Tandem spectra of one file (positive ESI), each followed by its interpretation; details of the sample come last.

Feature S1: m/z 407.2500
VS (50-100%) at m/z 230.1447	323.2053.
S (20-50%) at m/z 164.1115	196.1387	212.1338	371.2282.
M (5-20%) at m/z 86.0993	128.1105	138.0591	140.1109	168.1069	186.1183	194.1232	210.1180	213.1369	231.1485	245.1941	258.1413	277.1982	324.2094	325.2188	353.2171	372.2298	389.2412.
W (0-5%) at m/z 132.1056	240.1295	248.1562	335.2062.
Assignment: Precursor loses 2 H2O to 371.2282, 3 H2O to 353.2171, C6H10O5 to 245.1941. No formula scored well. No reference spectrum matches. Elutes at 2.4 min.

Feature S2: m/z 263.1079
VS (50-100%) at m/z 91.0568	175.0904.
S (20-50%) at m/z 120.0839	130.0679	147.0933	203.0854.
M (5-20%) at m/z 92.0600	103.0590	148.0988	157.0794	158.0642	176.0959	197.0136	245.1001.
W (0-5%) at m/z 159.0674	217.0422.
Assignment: Precursor loses C2H4O2 to 203.0854. Candidate ion formulas, none certain: C10H19N2O4S+, score 0.34. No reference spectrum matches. Elutes at 2.0 min.

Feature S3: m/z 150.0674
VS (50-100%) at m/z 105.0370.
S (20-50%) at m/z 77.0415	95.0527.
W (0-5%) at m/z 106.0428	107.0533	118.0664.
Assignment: Likely formula C7H7N3O ([M+H]+, ion C7H8N3O+). Some main peaks are unassigned, so the spectrum may be mixed. Elutes at 2.5 min.

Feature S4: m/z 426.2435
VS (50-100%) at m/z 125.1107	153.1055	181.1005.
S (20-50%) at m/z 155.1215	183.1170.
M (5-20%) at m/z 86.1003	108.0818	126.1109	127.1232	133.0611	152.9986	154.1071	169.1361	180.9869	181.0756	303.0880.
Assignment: Small ions: 169.1361 C9H17N2O+, 127.1232 C7H15N2+, 108.0818 C7H10N+. No formula scored well. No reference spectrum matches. Elutes at 1.9 min.

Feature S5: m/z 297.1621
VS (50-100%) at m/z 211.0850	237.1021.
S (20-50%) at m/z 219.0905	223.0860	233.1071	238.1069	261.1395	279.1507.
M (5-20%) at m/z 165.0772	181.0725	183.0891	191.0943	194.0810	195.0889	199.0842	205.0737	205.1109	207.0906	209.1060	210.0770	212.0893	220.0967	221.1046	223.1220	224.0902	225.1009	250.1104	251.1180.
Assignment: Tentative composition C18H21N2O2+. A better scan would help confirm this. Elutes at 3.6 min.
Peak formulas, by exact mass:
207.0906 C14H11N2+ (C4H10O2 lost)
209.1060 C14H13N2+ (C4H8O2 lost)
211.0850 C13H11N2O+ (C5H10O lost)
219.0905 C15H11N2+ (C3H10O2 lost)
223.0860 C14H11N2O+ (C4H10O lost)
223.1220 C15H15N2+ (C3H6O2 lost)
225.1009 C14H13N2O+ (C4H8O lost)
233.1071 C16H13N2+ (C2H8O2 lost)
237.1021 C15H13N2O+ (C3H8O lost)
251.1180 C16H15N2O+ (C2H6O lost)
261.1395 C18H17N2+ (2 H2O lost)
279.1507 C18H19N2O+ (H2O lost)

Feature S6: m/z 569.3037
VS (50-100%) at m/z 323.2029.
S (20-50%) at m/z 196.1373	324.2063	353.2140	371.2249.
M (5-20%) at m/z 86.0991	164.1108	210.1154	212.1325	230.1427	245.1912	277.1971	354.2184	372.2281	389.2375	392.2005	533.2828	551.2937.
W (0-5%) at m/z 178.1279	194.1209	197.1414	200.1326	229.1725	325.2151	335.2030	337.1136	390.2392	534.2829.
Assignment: Precursor loses 2 H2O to 533.2828, C6H12O6 to 389.2375. Candidate ion formulas, none certain: C25H50N2O8PS+, score 0.13. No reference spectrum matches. Elutes at 2.0 min.

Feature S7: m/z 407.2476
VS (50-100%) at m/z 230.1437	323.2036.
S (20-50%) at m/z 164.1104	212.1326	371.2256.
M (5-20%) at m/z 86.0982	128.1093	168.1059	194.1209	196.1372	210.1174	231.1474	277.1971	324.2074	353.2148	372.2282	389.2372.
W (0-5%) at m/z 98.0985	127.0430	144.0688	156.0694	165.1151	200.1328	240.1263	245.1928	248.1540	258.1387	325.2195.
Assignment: Precursor loses 2 H2O to 371.2256, 3 H2O to 353.2148. Small ions: 128.1093 C7H14NO+, 86.0982 C5H12N+. No formula scored well. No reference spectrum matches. Elutes at 2.0 min.

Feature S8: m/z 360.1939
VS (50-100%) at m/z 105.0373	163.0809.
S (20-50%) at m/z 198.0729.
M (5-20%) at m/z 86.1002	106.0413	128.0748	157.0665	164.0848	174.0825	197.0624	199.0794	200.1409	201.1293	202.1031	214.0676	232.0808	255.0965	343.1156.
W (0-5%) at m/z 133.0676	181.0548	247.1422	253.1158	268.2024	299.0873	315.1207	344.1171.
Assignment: Tentative composition C19H26N3O4+. Another ion of the same compound would help confirm this. Some main peaks are unassigned, so the spectrum may be mixed. Elutes at 3.0 min.

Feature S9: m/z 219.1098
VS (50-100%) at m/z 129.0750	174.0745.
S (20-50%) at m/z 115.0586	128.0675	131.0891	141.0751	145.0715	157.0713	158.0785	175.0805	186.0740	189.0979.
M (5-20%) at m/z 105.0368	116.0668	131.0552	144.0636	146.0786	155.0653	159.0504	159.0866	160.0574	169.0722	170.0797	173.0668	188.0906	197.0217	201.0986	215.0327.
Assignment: Precursor loses H2O to 201.0986, CH2O to 189.0979, C2H6O to 173.0668. No formula scored well. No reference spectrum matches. Elutes at 3.2 min.

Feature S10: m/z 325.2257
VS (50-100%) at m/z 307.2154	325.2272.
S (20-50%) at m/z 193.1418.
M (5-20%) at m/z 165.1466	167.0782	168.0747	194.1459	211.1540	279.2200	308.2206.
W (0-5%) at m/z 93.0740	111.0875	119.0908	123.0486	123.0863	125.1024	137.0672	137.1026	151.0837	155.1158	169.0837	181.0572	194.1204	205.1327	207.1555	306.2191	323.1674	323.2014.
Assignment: Precursor loses H2O to 307.2154, CH2O2 to 279.2200. Candidate ion formulas, none certain: C16H29N4O3+, score 0.78. The first would be C16H28N4O3 as [M+H]+. Assuming C16H29N4O3+: peaks explained: 307.2154 C16H27N4O2+, 279.2200 C15H27N4O+, 211.1540 C10H19N4O+. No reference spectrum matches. Elutes at 3.6 min.

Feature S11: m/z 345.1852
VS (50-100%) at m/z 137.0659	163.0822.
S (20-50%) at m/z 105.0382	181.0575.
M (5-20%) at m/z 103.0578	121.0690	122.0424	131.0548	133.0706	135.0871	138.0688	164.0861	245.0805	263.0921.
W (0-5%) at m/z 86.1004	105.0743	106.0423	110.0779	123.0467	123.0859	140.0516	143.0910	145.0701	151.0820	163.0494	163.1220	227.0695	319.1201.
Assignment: Tentative composition C19H25N2O4+. A better scan would help confirm this. Some main peaks are unassigned, so the spectrum may be mixed. Elutes at 3.4 min.

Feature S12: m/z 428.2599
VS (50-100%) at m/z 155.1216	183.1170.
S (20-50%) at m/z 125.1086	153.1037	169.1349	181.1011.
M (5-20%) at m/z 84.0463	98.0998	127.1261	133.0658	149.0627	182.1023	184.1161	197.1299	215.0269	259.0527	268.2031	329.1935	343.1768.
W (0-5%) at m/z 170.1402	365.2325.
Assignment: Tentative composition C20H35N4O6+. The selected precursor is its M+1 isotope peak. Elutes at 1.9 min.

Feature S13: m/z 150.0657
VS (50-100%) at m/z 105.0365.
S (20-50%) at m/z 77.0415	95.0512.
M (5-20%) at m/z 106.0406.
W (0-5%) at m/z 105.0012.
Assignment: Tentative composition C7H8N3O+. A better scan would help confirm this. Some main peaks are unassigned, so the spectrum may be mixed. Elutes at 1.9 min.

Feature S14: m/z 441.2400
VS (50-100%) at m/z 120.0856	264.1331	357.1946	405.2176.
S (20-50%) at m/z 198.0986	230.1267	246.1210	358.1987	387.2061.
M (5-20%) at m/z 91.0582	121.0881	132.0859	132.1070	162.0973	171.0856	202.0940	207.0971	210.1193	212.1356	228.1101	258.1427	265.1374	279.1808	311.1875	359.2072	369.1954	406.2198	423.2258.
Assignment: Precursor loses 2 H2O to 405.2176, 3 H2O to 387.2061. No formula scored well. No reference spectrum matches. Elutes at 3.1 min.

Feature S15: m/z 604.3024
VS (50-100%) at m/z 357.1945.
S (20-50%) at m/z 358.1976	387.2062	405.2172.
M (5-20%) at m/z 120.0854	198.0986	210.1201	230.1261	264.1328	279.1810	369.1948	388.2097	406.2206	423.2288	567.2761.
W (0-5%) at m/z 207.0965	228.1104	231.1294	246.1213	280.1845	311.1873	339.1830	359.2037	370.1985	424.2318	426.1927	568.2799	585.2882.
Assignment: Tentative composition C29H42N5O9+. A better scan would help confirm this. Elutes at 3.0 min.
Ranked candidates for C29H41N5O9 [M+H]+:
beta-casochemotide-1, CC(C)C(NC(=O)C1CCCN1C(=O)C(N)Cc1ccc(O)cc1)C(=O)NC(CCC(=O)O)C(=O)N1CCCC1C(=O)O (39%)
none of these (61%)
Peak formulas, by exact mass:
210.1201 C5H16N5O4+
230.1261 C8H16N5O3+

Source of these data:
Sample origin: Homo sapiens
Mass spectrometer: maXis
Preparation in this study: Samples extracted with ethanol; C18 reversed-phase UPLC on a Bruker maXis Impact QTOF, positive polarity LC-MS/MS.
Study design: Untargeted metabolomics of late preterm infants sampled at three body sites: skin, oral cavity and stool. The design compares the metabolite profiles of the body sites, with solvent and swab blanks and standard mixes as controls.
Material: feces
Method: C18 RP-UPLC maXis Impact positive mode
Clinical group: healthy late preterm infant
MassIVE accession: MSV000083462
